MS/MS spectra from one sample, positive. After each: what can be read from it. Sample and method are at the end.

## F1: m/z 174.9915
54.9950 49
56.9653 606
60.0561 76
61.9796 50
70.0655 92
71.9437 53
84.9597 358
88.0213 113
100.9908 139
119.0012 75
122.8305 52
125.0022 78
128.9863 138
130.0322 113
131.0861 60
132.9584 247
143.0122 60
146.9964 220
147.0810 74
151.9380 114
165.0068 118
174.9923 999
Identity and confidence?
Mass differences fit CO to 146.9964, CH2O2 to 128.9863, C2H2O3 to 100.9908. Observed at 0.4 min.

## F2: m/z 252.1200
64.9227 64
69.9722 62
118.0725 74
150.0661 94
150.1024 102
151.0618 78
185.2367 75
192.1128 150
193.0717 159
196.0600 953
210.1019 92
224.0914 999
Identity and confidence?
Low-mass fragments fit 151.0618 C6H7N4O+, 150.1024 C8H12N3+. Observed at 11.8 min.

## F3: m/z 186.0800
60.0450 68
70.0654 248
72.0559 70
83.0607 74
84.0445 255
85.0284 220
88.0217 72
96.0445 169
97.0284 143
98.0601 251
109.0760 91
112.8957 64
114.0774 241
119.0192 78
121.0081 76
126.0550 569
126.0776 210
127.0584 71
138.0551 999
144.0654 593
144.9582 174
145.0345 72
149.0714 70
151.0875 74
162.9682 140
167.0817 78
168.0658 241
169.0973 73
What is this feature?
Low-mass fragments fit 109.0760 C6H9N2+, 83.0607 C4H7N2+, 72.0559 C2H6N3+, 70.0654 C4H8N+. Commonly read as 70.0654 (proline immonium), though other structures fit. Observed at 0.3 min.

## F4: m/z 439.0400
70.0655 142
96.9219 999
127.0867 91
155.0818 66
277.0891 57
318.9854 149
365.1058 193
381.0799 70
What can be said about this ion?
Low-mass fragments fit 155.0818 C7H11N2O2+, 127.0867 C6H11N2O+, 70.0655 C4H8N+. Observed at 0.3 min.

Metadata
MS platform: Q Exactive
Run type: blank
Project: SEED - Saliva Dataset
Keywords: saliva, human, SEED
